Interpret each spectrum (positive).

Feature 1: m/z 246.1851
INTENSE, > 33 %: 79.055 [C6H7+],91.054 [C7H7+],105.069 [C8H9+],107.085 [C8H11+],119.085 [C9H11+],139.099,147.116 [C11H15+ loss of C5H9NO] | MODERATE, 8–33 %: 105.045,119.060,124.075 [C7H10NO+],129.069 [C10H9+],131.084,133.100,246.185 [C16H24NO+ precursor]
Best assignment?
The ion is C16H24NO+. Retention time: 5.7 min.
Structure candidates, most likely first: Hydroxy-alpha-sanshool, CC=CC=CC=CCCC=CC(=O)NCC(C)(C)O as [M+H-H2O]+ 0.28; N-(2-methylprop-2-enyl)dodeca-2,6,8,10-tetraenamide, C=C(C)CNC(=O)C=CCCC=CC=CC=CC as [M+H]+ 0.23; other 0.49

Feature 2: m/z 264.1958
INTENSE, > 33 %: 79.054 [C6H7+],91.054 [C7H7+],105.070 [C8H9+],107.085 [C8H11+],139.099 | MODERATE, 8–33 %: 95.050 [C6H7O+],105.046,119.060,119.084,124.075 [C7H10NO+],129.070 [C10H9+],131.085 [C10H11+],133.100,147.117 [C11H15+]
What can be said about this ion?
[M+H]+ of C16H25NO2; a weak lead is Hydroxy-alpha-sanshool, CC=CC=CC=CCCC=CC(=O)NCC(C)(C)O or something close to it. Retention time: 5.7 min.
Structure candidates for C16H25NO2 [M+H]+, most likely first: Hydroxy-alpha-sanshool, CC=CC=CC=CCCC=CC(=O)NCC(C)(C)O 0.58; other 0.42

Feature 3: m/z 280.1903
INTENSE, > 33 %: 121.065 [C8H9O+] | MODERATE, 8–33 %: 91.055 [C7H7+],93.070 [C7H9+],105.069,114.091 [C6H12NO+],131.118,137.060 [C8H9O2+],189.055 | FAINT, ≤ 8 %: 95.047,105.045,107.082,122.067,129.068,143.085 [C11H11+]
Identity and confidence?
Best ion formula, uncertain: C16H26NO3+. Retention time: 5.4 min.

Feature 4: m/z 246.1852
INTENSE, > 33 %: 79.054 [C6H7+],91.054 [C7H7+],105.070 [C8H9+],107.085 [C8H11+],147.116 [C11H15+ loss of C5H9NO] | MODERATE, 8–33 %: 95.048 [C6H7O+],105.045,119.060,119.085 [C9H11+],124.075 [C7H10NO+],130.064 [C9H8N+],131.085 [C10H11+],139.098,188.070
What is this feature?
The ion is C16H24NO+. Retention time: 5.8 min.
Structure candidates, most likely first: Hydroxy-alpha-sanshool, CC=CC=CC=CCCC=CC(=O)NCC(C)(C)O as [M+H-H2O]+ 0.28; N-(2-methylprop-2-enyl)dodeca-2,6,8,10-tetraenamide, C=C(C)CNC(=O)C=CCCC=CC=CC=CC as [M+H]+ 0.23; other 0.49

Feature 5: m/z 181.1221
INTENSE, > 33 %: 107.085 [C8H11+ loss of C3H6O2],121.101 [C9H13+ loss of C2H4O2],135.117 [C10H15+ loss of CH2O2],145.101 [C11H13+ loss of 2 H2O],163.111 [C11H15O+ loss of H2O],181.122 [C11H17O2+ precursor] | MODERATE, 8–33 %: 91.054 [C7H7+ loss of C4H10O2],93.070 [C7H9+ loss of C4H8O2],95.086 [C7H11+ loss of C4H6O2],105.044,105.070 [C8H9+ loss of C3H8O2],119.087,121.064 [C8H9O+ loss of C3H8O],139.076
Which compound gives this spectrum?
Likely Dihydroactinidiolide, CC1(C)CCCC2(C)OC(=O)C=C12 (C11H16O2, [M+H]+). Likely class: Benzofurans. Retention time: 5.1 min.
Structure candidates for C11H16O2 [M+H]+, most likely first: Dihydroactinidiolide, CC1(C)CCCC2(C)OC(=O)C=C12 0.81; other 0.19

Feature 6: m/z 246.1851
INTENSE, > 33 %: 79.054 [C6H7+],91.054 [C7H7+],105.070 [C8H9+],107.085 [C8H11+],139.099,147.117 [C11H15+ loss of C5H9NO] | MODERATE, 8–33 %: 93.069 [C7H9+],95.049 [C6H7O+],105.045,119.060,119.085 [C9H11+],131.085 [C10H11+],133.100,246.185 [C16H24NO+ precursor]
Annotation?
The ion is C16H24NO+. Retention time: 5.8 min.
Structure candidates, most likely first: Hydroxy-alpha-sanshool, CC=CC=CC=CCCC=CC(=O)NCC(C)(C)O as [M+H-H2O]+ 0.28; N-(2-methylprop-2-enyl)dodeca-2,6,8,10-tetraenamide, C=C(C)CNC(=O)C=CCCC=CC=CC=CC as [M+H]+ 0.23; other 0.49

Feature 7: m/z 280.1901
INTENSE, > 33 %: 121.065 [C8H9O+] | MODERATE, 8–33 %: 91.055,93.070 [C7H9+],105.070 [C8H9+],107.084 [C8H11+],119.084 [C9H11+],145.029 [C9H5O2+],147.118,177.054 | FAINT, ≤ 8 %: 79.055 [C6H7+],95.049 [C6H7O+],122.067,137.057,147.080 [C10H11O+]
What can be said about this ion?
Best ion formula, uncertain: C16H26NO3+. Retention time: 5.4 min.

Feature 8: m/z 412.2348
INTENSE, > 33 %: 136.061 [C5H6N5+] | MODERATE, 8–33 %: 137.060 [C8H9O2+],412.234 [C22H30N5O3+ precursor] | FAINT, ≤ 8 %: 138.063
What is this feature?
[M+H]+ of C22H29N5O3; best candidate, uncertain: CCCCCC(CC(=O)CCc1ccc(O)c(OC)c1)n1cnc2c(N)ncnc21. Likely class: Imidazopyrimidines. Retention time: 5.0 min.
Structure candidates for C22H29N5O3 [M+H]+, most likely first: CCCCCC(CC(=O)CCc1ccc(O)c(OC)c1)n1cnc2c(N)ncnc21 0.65; other 0.35

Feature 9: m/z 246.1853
INTENSE, > 33 %: 79.054 [C6H7+],91.054 [C7H7+],105.069 [C8H9+],107.085 [C8H11+],119.086 [C9H11+],139.098,147.116 [C11H15+ loss of C5H9NO] | MODERATE, 8–33 %: 93.070 [C7H9+],95.050,105.045,119.061,124.075 [C7H10NO+],133.099,246.183 [C16H24NO+ precursor]
Annotation?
The ion is C16H24NO+. Retention time: 5.7 min.
Structure candidates, most likely first: Hydroxy-alpha-sanshool, CC=CC=CC=CCCC=CC(=O)NCC(C)(C)O as [M+H-H2O]+ 0.28; N-(2-methylprop-2-enyl)dodeca-2,6,8,10-tetraenamide, C=C(C)CNC(=O)C=CCCC=CC=CC=CC as [M+H]+ 0.23; other 0.49

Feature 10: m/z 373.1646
INTENSE, > 33 %: 137.060 [C8H9O2+],195.089 | MODERATE, 8–33 %: 123.044 [C7H7O2+],131.049 [C9H7O+],138.064,149.058,163.077,179.071 [C10H11O3+] | FAINT, ≤ 8 %: 122.037,147.044 [C9H7O2+],148.048,153.056,314.081,342.078
Identity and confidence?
Best ion formula, uncertain: C21H25O6+. A better scan would help confirm this. Retention time: 5.2 min.
Structure candidates for C21H24O6 [M+H]+, most likely first: COc1cc(C=CC(=O)CC(=O)C=CC2CC=C(O)C(OC)C2)ccc1O 0.31; other 0.69

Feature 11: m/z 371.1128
INTENSE, > 33 %: 135.044 [C8H7O2+],151.040 [C8H7O3+],185.060 [C12H9O2+] | MODERATE, 8–33 %: 136.046,153.055 [C8H9O3+],173.058,177.053 [C10H9O3+],186.067,237.028,247.076 [C17H11O2+],265.087,277.084,293.083,305.080 [C19H13O4+ loss of CH6O3]
Which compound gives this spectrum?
Likely formula C20H18O7 ([M+H]+, ion C20H19O7+). A better scan would help confirm this. Retention time: 4.5 min.
Structure candidates for C20H18O7 [M+H]+, most likely first: sesamolin, c1cc2c(cc1OC1OCC3C(c4ccc5c(c4)OCO5)OCC13)OCO2 0.30; Episesaminol, Oc1cc2c(cc1C1OCC3C(c4ccc5c(c4)OCO5)OCC13)OCO2 0.27; Oc1cc(C2OCC3C(c4ccc5c(c4)OCO5)OCC23)cc2c1OCO2 0.05; Oc1c(C2OCC3C(c4ccc5c(c4)OCO5)OCC23)ccc2c1OCO2 0.05; c1cc2c(cc1C1OCC3C(COC3c3ccc4c(c3)OCO4)O1)OCO2 0.04; other 0.29

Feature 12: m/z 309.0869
INTENSE, > 33 %: 263.081 [C16H11N2O2+ loss of CH2O2] | MODERATE, 8–33 %: 206.084 [C14H10N2+•],235.085 [C15H11N2O+ loss of C2H2O3],264.085,281.091 [C16H13N2O3+ loss of CO] | FAINT, ≤ 8 %: 180.081,205.076 [C14H9N2+],207.090,217.077,234.077,309.088 [C17H13N2O4+ precursor]
What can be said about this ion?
Likely Flazin, O=C(O)c1cc2c([nH]c3ccccc32)c(-c2ccc(CO)o2)n1 (C17H12N2O4, [M+H]+). Likely class: Harmala alkaloids. Retention time: 4.6 min.
Structure candidates for C17H12N2O4 [M+H]+, most likely first: Flazin, O=C(O)c1cc2c([nH]c3ccccc32)c(-c2ccc(CO)o2)n1 0.81; other 0.19

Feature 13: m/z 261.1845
INTENSE, > 33 %: 103.054 [C8H7+],117.069 [C9H9+],131.048 [C9H7O+],137.060 [C8H9O2+],145.064 [C10H9O+],163.075 [C10H11O2+ loss of C7H14],177.092 [C11H13O2+ loss of C6H12] | MODERATE, 8–33 %: 122.035 [C7H6O2+•],131.086 [C10H11+],146.069,151.075 [C9H11O2+],159.080 [C11H11O+],164.079,191.106 [C12H15O2+ loss of C5H10]
What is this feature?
[M+H-H2O]+ of C17H26O3; best candidate, uncertain: Paradol, CCCCCCCC(=O)CCc1ccc(O)c(OC)c1. Retention time: 5.5 min.
Structure candidates for C17H26O3 [M+H-H2O]+, most likely first: Paradol, CCCCCCCC(=O)CCc1ccc(O)c(OC)c1 0.67; other 0.33

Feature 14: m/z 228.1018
INTENSE, > 33 %: 174.055 [C10H8NO2+ loss of C4H6],186.055 [C11H8NO2+ loss of C3H6],210.092 [C14H12NO+ loss of H2O],228.102 [C14H14NO2+ precursor] | MODERATE, 8–33 %: 120.044 [C7H6NO+],130.064 [C9H8N+ loss of C5H6O2],146.060 [C9H8NO+ loss of C5H6O],158.060 [C10H8NO+ loss of C4H6O],167.073 [C12H9N+•],186.091 [C12H12NO+ loss of C2H2O],187.058,198.053,212.071 [C13H10NO2+ loss of CH4],213.078 [C13H11NO2+•]
What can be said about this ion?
Likely 2,2-dimethyl-4aH-pyrano[3,2-c]quinolin-5-one, CC1(C)C=CC2C(=O)N=c3ccccc3=C2O1 (C14H13NO2, [M+H]+). Retention time: 5.4 min.
Structure candidates for C14H13NO2 [M+H]+, most likely first: 2,2-dimethyl-4aH-pyrano[3,2-c]quinolin-5-one, CC1(C)C=CC2C(=O)N=c3ccccc3=C2O1 0.72; other 0.28

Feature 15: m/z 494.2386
INTENSE, > 33 %: 137.059 [C8H9O2+],153.054 [C8H9O3+],163.075 [C10H11O2+],179.070 [C10H11O3+] | MODERATE, 8–33 %: 147.045,180.073,193.085 [C11H13O3+],217.120,233.117 [C14H17O3+],357.169 [C21H25O5+] | FAINT, ≤ 8 %: 138.062,154.058,177.090 [C11H13O2+],218.125
What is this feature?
[M+NH4]+ of C25H32O9; a weak lead is COc1cc(CCC(CC(CCc2cc(O)c(O)c(OC)c2)OC(C)=O)OC(C)=O)ccc1O or something close to it. Retention time: 5.5 min.
Structure candidates for C25H32O9 [M+NH4]+, most likely first: COc1cc(CCC(CC(CCc2cc(O)c(O)c(OC)c2)OC(C)=O)OC(C)=O)ccc1O 0.39; other 0.61

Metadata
Source given for the study: food metagenome
Acquired on: maXis
Method: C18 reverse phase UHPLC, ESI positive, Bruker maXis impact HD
Extract: ethanol-water (19:1)
Setting: solid material, frozen
Food category: food_source_plant
Material: Other_vegetables_spices_mix_NFS
Project: GFOP - Food - Beverage - Data set 1
MassIVE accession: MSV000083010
